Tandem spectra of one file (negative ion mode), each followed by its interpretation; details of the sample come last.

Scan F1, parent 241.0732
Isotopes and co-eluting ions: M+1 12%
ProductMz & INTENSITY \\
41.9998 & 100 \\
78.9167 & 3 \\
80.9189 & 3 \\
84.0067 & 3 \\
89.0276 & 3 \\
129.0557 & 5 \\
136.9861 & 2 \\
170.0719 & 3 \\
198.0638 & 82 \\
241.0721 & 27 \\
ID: The ion is C12H9N4O2-. Class: Pteridines and derivatives. A better scan would help confirm this. Observed at 1.0 min.
Annotated peaks: 41.9998 CNO- | 241.0721 precursor

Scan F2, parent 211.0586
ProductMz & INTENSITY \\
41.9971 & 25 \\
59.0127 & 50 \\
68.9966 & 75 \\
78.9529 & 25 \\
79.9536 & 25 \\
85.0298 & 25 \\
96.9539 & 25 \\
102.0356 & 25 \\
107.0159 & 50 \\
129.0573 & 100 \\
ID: Fragments with one fitting formula: 85.0298 C4H5O2-, 59.0127 C2H3O2-. Observed at 0.8 min.

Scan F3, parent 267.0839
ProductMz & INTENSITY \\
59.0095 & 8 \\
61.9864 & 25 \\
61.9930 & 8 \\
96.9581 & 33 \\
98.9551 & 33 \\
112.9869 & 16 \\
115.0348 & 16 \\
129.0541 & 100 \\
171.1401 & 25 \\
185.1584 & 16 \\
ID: Unassigned. Observed at 0.9 min.

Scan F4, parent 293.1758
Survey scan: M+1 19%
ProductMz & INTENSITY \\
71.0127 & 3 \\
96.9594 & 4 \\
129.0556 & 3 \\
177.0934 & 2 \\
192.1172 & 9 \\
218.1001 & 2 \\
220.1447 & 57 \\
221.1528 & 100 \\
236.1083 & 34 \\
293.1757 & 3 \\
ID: The ion is C17H25O4-. A better scan would help confirm this. Observed at 0.8 min.
Annotated peaks: 221.1528 C14H21O2- (loss of C3H4O2) | 293.1757 precursor

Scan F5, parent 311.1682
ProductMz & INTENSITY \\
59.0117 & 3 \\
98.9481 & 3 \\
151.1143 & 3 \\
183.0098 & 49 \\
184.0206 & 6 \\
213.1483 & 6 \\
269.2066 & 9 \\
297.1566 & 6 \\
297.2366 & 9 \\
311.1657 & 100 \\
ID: Ion formula probably C17H27O3S-. A better scan would help confirm this. The spectrum may be mixed. Observed at 0.7 min.

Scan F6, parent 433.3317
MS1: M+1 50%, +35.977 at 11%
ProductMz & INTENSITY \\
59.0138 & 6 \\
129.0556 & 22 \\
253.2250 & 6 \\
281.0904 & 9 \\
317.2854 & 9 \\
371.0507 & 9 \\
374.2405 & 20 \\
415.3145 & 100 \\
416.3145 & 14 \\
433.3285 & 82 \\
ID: Ion formula probably C27H45O4-. Some main peaks are unassigned, so the spectrum may be mixed. Observed at 0.8 min.

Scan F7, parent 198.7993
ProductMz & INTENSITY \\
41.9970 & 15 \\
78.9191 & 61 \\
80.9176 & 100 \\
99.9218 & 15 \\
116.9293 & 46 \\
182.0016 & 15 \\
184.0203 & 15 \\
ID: Reads as inorganic or metal-containing ion. The spectrum may be mixed. Observed at 1.0 min.

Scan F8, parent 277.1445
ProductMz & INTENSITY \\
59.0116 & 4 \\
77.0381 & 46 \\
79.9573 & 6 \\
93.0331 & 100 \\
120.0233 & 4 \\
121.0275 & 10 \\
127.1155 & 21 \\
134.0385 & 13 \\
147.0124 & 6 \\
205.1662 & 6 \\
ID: The ion is C16H21O4-. A better scan would help confirm this. Observed at 0.9 min.

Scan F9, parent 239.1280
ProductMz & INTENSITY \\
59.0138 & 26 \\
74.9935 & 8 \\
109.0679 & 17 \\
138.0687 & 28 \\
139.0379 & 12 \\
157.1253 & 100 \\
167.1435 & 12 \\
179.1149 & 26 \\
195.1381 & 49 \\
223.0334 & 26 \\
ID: The ion is C13H19O4-. A better scan would help confirm this. Some main peaks are unassigned, so the spectrum may be mixed. Observed at 0.7 min.

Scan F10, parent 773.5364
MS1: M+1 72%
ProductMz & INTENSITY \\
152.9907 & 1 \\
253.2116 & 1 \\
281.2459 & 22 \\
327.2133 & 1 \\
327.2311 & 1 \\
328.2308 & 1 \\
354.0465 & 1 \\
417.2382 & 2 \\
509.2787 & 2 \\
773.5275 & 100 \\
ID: The ion is C42H78O10P-. Observed at 0.9 min.

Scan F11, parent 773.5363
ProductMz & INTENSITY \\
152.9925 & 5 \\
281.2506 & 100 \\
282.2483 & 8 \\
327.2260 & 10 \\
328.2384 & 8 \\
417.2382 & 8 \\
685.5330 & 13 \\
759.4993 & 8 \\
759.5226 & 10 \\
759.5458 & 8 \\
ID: C42H78O10P-; most likely C42H79O10P as [M-H]-. No structure assigned. Class: Glycerophospholipids. Observed at 0.8 min.
Annotated peaks: 281.2506 C18H33O2- | 759.5226 C41H76O10P- (loss of CH2)

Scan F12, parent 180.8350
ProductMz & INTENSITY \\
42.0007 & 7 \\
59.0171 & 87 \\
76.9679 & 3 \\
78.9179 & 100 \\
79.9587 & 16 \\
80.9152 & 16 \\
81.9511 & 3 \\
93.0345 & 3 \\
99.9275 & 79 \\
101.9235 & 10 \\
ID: Reads as inorganic or metal-containing ion. Observed at 0.9 min.

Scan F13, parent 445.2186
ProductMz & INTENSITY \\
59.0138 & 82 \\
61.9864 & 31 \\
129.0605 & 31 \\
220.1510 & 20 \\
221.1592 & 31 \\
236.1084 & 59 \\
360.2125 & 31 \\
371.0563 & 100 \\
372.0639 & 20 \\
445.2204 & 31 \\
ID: Fragments with one fitting formula: 59.0138 C2H3O2-. The spectrum may be mixed. Observed at 0.7 min.

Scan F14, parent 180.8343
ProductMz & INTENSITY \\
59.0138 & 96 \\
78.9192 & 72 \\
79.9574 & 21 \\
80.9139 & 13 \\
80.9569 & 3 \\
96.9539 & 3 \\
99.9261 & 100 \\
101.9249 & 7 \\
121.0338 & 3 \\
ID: Reads as inorganic or metal-containing ion. Observed at 0.9 min.

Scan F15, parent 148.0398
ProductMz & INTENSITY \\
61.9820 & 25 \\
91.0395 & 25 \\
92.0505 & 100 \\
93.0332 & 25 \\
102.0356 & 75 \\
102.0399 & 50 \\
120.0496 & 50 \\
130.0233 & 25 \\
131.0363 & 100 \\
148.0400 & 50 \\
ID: The ion is C8H6NO2-. Observed at 0.7 min.

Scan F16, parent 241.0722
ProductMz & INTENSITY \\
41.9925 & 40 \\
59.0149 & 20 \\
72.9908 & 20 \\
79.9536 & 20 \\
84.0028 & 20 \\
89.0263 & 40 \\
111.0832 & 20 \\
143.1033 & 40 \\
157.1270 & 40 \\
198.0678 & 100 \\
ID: The ion is C12H9N4O2-. A better scan would help confirm this. Some main peaks are unassigned, so the spectrum may be mixed. The spectrum may be mixed. Observed at 0.8 min.

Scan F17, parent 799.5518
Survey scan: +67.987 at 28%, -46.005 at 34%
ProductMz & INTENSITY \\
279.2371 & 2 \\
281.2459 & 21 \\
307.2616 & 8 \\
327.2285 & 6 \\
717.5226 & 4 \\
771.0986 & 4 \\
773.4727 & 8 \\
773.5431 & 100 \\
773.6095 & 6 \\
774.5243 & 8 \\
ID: Ion formula probably C44H80O10P-. Some main peaks are unassigned, so the spectrum may be mixed. Observed at 0.8 min.

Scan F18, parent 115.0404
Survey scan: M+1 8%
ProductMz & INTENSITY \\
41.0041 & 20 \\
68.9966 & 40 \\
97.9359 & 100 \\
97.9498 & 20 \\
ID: Ion formula probably C5H7O3-. A better scan would help confirm this. Some main peaks are unassigned, so the spectrum may be mixed. Observed at 0.9 min.

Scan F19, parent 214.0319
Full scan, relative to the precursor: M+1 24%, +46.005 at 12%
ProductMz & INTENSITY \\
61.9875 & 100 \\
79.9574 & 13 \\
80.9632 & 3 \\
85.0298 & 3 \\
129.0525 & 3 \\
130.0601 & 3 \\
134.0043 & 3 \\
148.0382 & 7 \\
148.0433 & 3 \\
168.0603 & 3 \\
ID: Ion formula probably C10H9NNaOS-. Another ion of the same compound would help confirm this. Some main peaks are unassigned, so the spectrum may be mixed. Observed at 0.9 min.

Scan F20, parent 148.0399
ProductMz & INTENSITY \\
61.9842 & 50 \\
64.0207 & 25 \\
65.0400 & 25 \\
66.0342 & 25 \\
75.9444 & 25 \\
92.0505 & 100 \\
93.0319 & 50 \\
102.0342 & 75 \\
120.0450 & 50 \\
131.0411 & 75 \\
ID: The ion is C8H6NO2-. Observed at 0.8 min.

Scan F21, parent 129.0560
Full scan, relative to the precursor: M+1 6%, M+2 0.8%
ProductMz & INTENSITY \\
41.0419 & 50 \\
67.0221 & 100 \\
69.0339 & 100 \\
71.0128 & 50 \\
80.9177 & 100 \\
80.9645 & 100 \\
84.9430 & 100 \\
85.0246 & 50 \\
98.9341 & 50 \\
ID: The ion is C6H9O3-. Some main peaks are unassigned, so the spectrum may be mixed. Observed at 0.9 min.

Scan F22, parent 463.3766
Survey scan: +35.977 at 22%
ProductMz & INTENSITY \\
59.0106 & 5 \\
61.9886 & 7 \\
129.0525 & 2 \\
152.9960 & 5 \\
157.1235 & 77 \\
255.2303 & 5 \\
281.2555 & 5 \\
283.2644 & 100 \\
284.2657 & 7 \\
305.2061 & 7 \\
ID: Formula candidates: C24H51N2O6- 0.09. Observed at 0.7 min.

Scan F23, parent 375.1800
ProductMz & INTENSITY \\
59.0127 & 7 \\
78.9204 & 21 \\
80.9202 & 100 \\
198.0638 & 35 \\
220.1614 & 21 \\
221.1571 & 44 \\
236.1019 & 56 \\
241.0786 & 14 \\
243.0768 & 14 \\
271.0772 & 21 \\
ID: Fragments with one fitting formula: 59.0127 C2H3O2-. The spectrum may be mixed. Observed at 0.9 min.

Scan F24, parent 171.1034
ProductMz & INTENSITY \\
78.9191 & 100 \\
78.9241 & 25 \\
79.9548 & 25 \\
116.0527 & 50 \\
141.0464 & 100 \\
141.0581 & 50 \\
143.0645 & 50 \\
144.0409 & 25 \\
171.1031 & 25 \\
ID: The ion is C9H15O3-. A better scan would help confirm this. Some main peaks are unassigned, so the spectrum may be mixed. The spectrum may be mixed. Observed at 1.0 min.

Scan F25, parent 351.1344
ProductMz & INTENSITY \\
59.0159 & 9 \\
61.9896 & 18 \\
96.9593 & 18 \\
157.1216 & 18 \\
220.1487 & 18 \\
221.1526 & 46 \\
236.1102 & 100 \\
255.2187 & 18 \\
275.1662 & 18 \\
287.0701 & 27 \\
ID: Ion formula probably C17H25ClNaO4-. Another ion of the same compound would help confirm this. The spectrum may be mixed. Observed at 1.0 min.

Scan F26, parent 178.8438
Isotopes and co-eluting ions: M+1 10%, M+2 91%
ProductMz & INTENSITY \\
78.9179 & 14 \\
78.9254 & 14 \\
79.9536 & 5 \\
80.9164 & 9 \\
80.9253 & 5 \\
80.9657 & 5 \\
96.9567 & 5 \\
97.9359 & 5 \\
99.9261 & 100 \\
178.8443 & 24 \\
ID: Reads as inorganic or metal-containing ion. Observed at 0.9 min.

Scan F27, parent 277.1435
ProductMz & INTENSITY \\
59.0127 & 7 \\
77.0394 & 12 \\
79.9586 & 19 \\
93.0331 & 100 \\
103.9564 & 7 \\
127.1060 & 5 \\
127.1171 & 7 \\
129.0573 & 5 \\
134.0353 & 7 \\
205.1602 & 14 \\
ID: The ion is C16H21O4-. A better scan would help confirm this. The spectrum may be mixed. Observed at 0.8 min.

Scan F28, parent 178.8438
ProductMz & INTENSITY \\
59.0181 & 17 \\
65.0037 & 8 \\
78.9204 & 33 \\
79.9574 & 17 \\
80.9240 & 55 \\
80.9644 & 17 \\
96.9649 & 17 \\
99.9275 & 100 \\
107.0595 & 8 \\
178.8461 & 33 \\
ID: Reads as inorganic or metal-containing ion. A better scan would help confirm this. The spectrum may be mixed. Observed at 0.9 min.

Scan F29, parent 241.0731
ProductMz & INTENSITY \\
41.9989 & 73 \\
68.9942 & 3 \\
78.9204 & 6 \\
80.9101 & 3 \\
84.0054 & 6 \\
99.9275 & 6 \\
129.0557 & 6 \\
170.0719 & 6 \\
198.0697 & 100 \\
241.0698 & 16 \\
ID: The ion is C12H9N4O2-. A better scan would help confirm this. Some main peaks are unassigned, so the spectrum may be mixed. Observed at 0.9 min.

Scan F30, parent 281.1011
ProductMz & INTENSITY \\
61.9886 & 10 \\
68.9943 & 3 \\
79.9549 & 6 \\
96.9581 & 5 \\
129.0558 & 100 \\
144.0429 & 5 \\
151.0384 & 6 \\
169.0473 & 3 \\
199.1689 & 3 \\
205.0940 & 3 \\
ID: Unknown. The spectrum may be mixed. Observed at 0.8 min.

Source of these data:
Source: Homo sapiens
Acquired on: ABI Sciex 6600 TripleTOF
Sample: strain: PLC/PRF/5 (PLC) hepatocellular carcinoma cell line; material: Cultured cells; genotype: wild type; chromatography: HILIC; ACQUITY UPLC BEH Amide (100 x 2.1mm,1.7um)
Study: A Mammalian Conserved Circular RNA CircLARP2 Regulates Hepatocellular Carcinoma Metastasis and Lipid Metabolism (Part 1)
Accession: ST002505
